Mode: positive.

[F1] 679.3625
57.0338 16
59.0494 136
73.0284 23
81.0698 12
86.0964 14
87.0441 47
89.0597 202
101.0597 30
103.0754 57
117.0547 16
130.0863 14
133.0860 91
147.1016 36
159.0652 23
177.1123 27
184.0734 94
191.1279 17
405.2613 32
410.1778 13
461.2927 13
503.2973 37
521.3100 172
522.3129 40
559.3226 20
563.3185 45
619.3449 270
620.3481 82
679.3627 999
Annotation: By mass alone: 133.0860 C6H13O3+, 89.0597 C4H9O2+, 59.0494 C3H7O+. Commonly read as 133.0860 (polyethylene glycol unit), 89.0597 (polyethylene glycol unit), though other structures fit. RT = 7.8 min

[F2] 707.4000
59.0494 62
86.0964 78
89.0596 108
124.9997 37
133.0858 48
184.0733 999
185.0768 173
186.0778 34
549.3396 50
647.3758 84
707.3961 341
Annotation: By mass alone: 89.0596 C4H9O2+, 86.0964 C5H12N+, 59.0494 C3H7O+. RT = 8.3 min

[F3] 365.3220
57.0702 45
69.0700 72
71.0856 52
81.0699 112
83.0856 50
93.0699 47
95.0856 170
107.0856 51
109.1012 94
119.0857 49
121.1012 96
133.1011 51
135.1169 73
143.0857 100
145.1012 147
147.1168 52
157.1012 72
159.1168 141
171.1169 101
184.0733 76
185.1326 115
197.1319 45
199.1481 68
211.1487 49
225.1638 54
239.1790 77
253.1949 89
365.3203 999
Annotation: By mass alone: 159.1168 C12H15+, 145.1012 C11H13+, 95.0856 C7H11+. RT = 8.1 min

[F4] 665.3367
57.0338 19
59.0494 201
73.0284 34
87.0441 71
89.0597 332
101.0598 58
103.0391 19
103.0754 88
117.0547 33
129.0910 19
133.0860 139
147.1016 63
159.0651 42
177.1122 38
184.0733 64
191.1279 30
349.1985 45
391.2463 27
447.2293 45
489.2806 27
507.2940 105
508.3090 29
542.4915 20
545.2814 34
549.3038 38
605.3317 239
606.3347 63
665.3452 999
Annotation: By mass alone: 133.0860 C6H13O3+, 89.0597 C4H9O2+, 59.0494 C3H7O+. Commonly read as 133.0860 (polyethylene glycol unit), 89.0597 (polyethylene glycol unit), though other structures fit. RT = 7.6 min

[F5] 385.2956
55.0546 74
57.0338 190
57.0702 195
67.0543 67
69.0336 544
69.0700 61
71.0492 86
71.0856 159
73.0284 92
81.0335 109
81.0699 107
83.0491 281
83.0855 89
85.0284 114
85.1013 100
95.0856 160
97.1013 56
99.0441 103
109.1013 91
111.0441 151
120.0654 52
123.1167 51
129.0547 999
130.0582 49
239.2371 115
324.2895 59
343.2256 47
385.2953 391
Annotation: Peaks explained: 129.0547 C6H9O3+, 95.0856 C7H11+, 83.0491 C5H7O+, 69.0336 C4H5O+, 57.0702 C4H9+, 57.0338 C3H5O+. Tentatively Span 40, CCCCCCCCCCCCCCCC(=O)OCC(O)C1OCC(O)C1O or a related isomer (C22H42O6, [M+H-H2O]+). (p = 0.63). RT = 7.7 min.
Chance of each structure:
  Span 40, CCCCCCCCCCCCCCCC(=O)OCC(O)C1OCC(O)C1O as [M+H-H2O]+ (0.63)
  CCCCCCCCCCCCCCCC(=O)OC1COC2C(O)COC12 as [M+H]+ (0.18)
  other (0.19)

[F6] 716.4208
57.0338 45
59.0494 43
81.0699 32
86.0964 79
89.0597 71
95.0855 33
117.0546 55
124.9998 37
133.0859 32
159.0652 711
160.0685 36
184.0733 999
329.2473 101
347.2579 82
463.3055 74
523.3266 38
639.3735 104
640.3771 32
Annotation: By mass alone: 159.0652 C7H11O4+, 89.0597 C4H9O2+, 86.0964 C5H12N+. RT = 8.3 min

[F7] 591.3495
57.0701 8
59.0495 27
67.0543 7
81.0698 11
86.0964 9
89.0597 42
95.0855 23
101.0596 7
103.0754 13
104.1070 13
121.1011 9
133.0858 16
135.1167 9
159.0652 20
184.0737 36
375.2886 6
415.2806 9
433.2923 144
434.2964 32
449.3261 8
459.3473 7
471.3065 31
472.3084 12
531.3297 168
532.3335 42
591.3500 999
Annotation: Formula candidates: C28H51N2O11+ (91% of fragment height). Precursor loses C2H4O2 to 531.3297. By mass alone: 95.0855 C7H11+, 89.0597 C4H9O2+, 59.0495 C3H7O+. Commonly read as 89.0597 (polyethylene glycol unit), though other structures fit. RT = 8.2 min

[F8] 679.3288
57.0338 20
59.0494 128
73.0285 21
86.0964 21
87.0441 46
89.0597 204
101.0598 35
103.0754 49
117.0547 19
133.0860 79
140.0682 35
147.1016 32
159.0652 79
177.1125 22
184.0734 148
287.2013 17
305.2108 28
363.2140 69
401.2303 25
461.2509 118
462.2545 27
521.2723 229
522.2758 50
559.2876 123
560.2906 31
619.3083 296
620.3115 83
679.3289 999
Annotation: Precursor loses C2H4O2 to 619.3083. By mass alone: 133.0860 C6H13O3+, 89.0597 C4H9O2+, 59.0494 C3H7O+. Commonly read as 133.0860 (polyethylene glycol unit), 89.0597 (polyethylene glycol unit), though other structures fit. RT = 7.6 min

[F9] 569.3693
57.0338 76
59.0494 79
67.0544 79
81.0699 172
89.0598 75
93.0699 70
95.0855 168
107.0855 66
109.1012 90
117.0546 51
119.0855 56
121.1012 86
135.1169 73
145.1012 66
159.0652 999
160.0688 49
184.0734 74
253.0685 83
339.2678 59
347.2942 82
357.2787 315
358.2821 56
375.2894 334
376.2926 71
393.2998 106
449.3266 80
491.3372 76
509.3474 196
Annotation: Tentative composition C31H53O9+. (p = 0.52). RT = 8.1 min

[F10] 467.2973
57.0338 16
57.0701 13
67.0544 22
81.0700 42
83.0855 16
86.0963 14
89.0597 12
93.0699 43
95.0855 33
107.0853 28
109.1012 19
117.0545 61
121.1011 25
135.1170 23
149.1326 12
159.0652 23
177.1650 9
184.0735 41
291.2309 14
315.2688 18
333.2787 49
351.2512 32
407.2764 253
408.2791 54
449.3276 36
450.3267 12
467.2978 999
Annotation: Formula candidates: C24H44NaO7+ (86% of fragment height). Precursor loses C2H4O2 to 407.2764. By mass alone: 117.0545 C5H9O3+, 93.0699 C7H9+, 81.0700 C6H9+. RT = 8.1 min

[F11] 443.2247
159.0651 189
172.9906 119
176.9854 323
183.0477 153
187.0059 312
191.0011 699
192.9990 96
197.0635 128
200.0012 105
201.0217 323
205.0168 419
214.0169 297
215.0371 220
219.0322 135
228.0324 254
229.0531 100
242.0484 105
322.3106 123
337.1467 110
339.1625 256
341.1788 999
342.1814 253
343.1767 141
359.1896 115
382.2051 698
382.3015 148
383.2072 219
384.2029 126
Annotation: No confident match or formula. RT = 8.2 min

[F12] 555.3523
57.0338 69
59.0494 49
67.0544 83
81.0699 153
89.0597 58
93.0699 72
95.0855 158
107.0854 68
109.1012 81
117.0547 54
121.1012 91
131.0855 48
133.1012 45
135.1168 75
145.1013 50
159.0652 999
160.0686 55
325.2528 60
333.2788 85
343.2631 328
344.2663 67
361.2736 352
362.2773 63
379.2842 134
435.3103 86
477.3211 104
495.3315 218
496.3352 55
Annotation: Fragments: 361.2736 C23H37O3+, 159.0652 C7H11O4+. Tentative composition C30H51O9+. (p = 0.68). RT = 7.9 min

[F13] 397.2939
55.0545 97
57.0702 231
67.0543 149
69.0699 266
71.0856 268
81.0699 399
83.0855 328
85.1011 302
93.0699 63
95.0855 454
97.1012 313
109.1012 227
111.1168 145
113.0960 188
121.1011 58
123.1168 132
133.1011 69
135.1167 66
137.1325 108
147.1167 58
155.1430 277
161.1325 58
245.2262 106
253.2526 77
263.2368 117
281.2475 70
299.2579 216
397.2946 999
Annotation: Peaks explained: 95.0855 C7H11+, 83.0855 C6H11+, 81.0699 C6H9+. Tentative composition C23H41O5+. RT = 8.5 min

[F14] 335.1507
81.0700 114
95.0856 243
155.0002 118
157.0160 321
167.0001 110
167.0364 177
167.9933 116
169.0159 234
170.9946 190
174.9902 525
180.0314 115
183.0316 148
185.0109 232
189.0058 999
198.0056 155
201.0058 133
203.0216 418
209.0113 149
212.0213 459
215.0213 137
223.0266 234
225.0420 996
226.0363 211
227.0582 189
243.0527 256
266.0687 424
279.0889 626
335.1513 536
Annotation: Precursor loses C4H8 to 279.0889. By mass alone: 95.0856 C7H11+, 81.0700 C6H9+. RT = 7.9 min

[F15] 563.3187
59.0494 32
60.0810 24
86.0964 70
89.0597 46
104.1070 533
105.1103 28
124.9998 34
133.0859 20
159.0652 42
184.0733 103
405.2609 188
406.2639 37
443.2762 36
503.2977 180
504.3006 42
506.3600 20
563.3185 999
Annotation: Precursor loses C2H4O2 to 503.2977. By mass alone: 104.1070 C5H14NO+, 89.0597 C4H9O2+, 86.0964 C5H12N+. Commonly read as 104.1070 (choline), though other structures fit. RT = 7.6 min

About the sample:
Sample origin: Baboon
Acquired on: Q Exactive
Study design: Untargeted LC-MS/MS profiling of baboon blood samples run in positive mode with a pooled QC.
Preparation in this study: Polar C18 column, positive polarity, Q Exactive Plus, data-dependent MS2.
Sample: material: blood; method: Polar C18, positive polarity, Q Exactive Plus, ddMS2
Data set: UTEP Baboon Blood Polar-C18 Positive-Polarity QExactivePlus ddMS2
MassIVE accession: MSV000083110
